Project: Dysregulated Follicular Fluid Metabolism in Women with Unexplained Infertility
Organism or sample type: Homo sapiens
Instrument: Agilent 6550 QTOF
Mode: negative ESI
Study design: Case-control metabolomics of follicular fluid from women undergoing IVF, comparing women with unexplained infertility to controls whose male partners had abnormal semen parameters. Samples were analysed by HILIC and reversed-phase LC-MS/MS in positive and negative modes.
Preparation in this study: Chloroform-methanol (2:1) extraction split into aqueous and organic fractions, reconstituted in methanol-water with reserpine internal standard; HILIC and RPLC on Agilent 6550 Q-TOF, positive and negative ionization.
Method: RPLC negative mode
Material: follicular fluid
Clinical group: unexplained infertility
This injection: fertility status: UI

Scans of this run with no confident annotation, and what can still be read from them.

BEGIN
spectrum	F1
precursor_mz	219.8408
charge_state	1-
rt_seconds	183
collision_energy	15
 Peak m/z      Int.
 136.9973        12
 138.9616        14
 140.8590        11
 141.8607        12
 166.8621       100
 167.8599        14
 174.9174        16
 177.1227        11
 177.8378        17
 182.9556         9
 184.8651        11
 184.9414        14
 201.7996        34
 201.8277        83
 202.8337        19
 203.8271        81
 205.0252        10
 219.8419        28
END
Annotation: Likely inorganic or metal-containing ion. A better scan would help confirm this.

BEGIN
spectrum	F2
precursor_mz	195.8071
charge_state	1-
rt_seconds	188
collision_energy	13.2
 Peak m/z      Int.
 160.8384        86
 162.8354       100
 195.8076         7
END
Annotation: Likely inorganic or metal-containing ion.

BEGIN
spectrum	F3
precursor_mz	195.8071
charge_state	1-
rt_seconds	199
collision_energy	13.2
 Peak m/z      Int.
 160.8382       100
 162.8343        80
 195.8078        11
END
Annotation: Likely inorganic or metal-containing ion.

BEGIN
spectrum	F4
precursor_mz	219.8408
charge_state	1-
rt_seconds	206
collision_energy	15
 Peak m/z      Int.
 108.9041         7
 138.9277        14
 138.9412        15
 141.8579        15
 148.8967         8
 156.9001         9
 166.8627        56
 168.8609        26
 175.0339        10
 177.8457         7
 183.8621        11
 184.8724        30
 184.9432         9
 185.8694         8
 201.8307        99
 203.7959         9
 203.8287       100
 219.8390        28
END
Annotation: Likely inorganic or metal-containing ion.

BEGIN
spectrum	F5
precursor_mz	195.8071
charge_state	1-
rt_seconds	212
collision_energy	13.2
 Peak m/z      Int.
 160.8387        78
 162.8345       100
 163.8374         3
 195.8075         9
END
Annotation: Likely inorganic or metal-containing ion.

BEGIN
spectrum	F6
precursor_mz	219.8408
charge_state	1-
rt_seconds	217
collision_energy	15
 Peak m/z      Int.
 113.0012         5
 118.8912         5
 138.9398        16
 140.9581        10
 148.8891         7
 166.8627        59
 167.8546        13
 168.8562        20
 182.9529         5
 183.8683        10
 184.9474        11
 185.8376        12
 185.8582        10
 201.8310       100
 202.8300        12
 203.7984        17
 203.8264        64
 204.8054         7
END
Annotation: Likely inorganic or metal-containing ion.

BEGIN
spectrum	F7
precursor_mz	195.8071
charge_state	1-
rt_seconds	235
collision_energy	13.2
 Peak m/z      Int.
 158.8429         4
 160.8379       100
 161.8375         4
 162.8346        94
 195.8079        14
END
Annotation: Likely inorganic or metal-containing ion.

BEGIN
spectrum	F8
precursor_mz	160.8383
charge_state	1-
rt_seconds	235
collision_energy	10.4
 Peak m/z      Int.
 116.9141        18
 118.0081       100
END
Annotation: Likely inorganic or metal-containing ion. A better scan would help confirm this.

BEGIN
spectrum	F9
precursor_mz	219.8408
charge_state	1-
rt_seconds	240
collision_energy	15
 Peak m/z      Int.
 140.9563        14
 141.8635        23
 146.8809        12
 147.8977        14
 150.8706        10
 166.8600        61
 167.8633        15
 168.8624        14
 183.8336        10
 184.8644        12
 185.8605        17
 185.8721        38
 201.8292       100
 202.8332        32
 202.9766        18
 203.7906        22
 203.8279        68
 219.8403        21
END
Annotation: Likely inorganic or metal-containing ion. A better scan would help confirm this.

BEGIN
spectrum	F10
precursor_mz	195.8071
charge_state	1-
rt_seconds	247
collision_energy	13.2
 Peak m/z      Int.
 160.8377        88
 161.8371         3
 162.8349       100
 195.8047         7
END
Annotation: Likely inorganic or metal-containing ion.

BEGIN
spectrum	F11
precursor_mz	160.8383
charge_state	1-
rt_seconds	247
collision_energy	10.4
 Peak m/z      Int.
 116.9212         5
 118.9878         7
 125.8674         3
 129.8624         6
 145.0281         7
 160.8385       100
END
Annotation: Likely inorganic or metal-containing ion. A better scan would help confirm this.

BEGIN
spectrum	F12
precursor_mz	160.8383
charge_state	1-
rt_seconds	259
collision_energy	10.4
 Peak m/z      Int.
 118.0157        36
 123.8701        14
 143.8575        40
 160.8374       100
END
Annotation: Likely inorganic or metal-containing ion.

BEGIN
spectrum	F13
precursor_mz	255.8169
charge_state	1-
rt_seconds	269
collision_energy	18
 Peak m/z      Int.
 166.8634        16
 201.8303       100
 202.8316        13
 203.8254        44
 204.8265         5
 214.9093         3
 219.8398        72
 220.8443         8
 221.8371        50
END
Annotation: Likely inorganic or metal-containing ion.

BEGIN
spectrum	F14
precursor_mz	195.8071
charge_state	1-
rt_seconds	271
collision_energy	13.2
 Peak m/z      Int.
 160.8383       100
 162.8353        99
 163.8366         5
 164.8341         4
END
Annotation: Likely inorganic or metal-containing ion.

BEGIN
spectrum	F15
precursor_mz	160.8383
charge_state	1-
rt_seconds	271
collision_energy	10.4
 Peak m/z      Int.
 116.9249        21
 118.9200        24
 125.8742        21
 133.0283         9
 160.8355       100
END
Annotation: Likely inorganic or metal-containing ion. A better scan would help confirm this.

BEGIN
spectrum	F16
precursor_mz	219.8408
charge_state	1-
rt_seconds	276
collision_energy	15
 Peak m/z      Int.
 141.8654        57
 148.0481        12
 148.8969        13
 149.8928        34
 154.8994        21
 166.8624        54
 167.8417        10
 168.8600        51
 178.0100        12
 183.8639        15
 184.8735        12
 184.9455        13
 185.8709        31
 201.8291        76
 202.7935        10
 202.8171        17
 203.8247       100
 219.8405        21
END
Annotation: Likely inorganic or metal-containing ion. A better scan would help confirm this.

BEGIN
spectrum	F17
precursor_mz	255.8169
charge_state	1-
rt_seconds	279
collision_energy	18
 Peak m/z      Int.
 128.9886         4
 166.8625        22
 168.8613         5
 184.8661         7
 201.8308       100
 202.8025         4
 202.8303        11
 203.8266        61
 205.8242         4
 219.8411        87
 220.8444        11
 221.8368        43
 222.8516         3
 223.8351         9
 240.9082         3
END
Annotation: Likely inorganic or metal-containing ion.

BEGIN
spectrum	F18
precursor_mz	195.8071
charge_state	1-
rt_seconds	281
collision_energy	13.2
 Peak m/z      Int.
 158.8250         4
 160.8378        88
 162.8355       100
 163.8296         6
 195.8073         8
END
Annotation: Likely inorganic or metal-containing ion.

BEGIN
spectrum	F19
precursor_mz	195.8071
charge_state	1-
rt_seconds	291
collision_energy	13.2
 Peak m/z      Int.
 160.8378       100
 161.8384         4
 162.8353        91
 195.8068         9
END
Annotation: Likely inorganic or metal-containing ion.

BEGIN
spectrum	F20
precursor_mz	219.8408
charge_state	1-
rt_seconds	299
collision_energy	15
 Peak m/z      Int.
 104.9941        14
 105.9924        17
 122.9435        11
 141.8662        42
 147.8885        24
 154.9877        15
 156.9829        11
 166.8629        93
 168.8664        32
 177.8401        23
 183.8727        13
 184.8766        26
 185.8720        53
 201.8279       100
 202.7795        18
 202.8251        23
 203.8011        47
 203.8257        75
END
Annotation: Likely inorganic or metal-containing ion. A better scan would help confirm this.

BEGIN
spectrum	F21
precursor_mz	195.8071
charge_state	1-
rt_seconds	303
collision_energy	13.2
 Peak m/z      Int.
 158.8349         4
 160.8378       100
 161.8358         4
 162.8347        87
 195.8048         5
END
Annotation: Likely inorganic or metal-containing ion.

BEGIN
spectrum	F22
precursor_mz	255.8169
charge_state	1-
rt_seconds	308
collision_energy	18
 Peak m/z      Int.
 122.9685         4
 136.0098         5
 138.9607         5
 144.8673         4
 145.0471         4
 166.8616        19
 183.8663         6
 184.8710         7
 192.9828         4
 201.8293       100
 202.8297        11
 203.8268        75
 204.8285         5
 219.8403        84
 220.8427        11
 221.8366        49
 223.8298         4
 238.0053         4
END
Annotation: Likely inorganic or metal-containing ion.

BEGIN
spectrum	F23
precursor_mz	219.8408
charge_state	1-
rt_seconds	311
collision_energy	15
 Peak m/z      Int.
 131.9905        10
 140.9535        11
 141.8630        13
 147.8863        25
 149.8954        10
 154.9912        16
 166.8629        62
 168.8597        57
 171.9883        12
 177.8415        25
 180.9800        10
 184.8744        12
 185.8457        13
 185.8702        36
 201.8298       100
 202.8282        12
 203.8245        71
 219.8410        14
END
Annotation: Likely inorganic or metal-containing ion. A better scan would help confirm this.

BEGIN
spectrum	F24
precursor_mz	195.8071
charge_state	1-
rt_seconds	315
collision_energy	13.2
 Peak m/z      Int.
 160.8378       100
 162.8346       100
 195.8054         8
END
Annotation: Likely inorganic or metal-containing ion.

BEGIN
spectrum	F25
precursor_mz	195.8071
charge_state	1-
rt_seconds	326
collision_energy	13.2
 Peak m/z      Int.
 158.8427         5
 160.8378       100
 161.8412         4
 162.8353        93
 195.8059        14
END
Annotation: Likely inorganic or metal-containing ion.
